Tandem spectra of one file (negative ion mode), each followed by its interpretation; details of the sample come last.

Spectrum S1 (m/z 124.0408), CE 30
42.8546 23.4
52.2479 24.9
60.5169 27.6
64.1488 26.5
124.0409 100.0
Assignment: The ion is C6H6NO2-. A better scan would help confirm this. RT 3.8 min.

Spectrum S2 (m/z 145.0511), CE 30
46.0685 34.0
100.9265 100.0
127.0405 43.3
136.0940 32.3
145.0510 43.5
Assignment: The ion is C6H9O4-. Some main peaks are unassigned, so the spectrum may be mixed. The spectrum may be mixed. RT 3.8 min.

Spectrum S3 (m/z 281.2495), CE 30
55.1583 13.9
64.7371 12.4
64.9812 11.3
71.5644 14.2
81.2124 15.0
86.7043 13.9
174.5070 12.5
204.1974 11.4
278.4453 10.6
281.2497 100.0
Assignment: The ion is C18H33O2-. A better scan would help confirm this. Some main peaks are unassigned, so the spectrum may be mixed. RT 3.8 min.

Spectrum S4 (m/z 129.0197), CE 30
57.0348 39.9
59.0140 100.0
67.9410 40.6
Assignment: Assigned ions: 59.0140 C2H3O2-, 57.0348 C3H5O-. C5H5O4-; most likely C5H6O4 as [M-H]-. No structure assigned. The spectrum may be mixed. RT 3.8 min.

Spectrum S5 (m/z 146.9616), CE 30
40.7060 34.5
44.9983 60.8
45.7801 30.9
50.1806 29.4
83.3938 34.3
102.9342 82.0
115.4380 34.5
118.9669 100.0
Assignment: Reads as inorganic or metal-containing ion. A better scan would help confirm this. RT 3.8 min.

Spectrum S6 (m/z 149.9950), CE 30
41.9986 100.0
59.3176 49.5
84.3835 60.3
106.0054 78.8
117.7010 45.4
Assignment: C5N3O3-; most likely C5HN3O3 as [M-H]-. No structure assigned. RT 3.8 min.

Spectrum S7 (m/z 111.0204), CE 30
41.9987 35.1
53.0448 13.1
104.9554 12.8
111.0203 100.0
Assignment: C4H3N2O2-; most likely C4H4N2O2 as [M-H]-. No structure assigned. RT 3.8 min.
Chance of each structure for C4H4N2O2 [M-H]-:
- Uracil, O=c1cc[nH]c(=O)[nH]1 (0.43)
- 4-methylidenepyrazolidine-3,5-dione, C=C1C(=O)NNC1=O (0.04)
- something else (0.53)

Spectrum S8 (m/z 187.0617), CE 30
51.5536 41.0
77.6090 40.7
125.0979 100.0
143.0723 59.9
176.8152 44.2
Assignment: The ion is C8H11O5-. A better scan would help confirm this. Some main peaks are unassigned, so the spectrum may be mixed. RT 3.8 min.

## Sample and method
Sample origin: Chryseobacterium timonianum
Mass spectrometer: Thermo Orbitrap Exploris 120
Sample: group: psychrophile; treatment: psychrophilic isolate inoculated, 6.5 C for 10 days; method: negative ion mode; material: sterilized milk culture; strain: isolate C5; chromatography: Reversed phase; ACQUITY UPLC HSS T3 (150 x 2.1mm,1.8um)
Title: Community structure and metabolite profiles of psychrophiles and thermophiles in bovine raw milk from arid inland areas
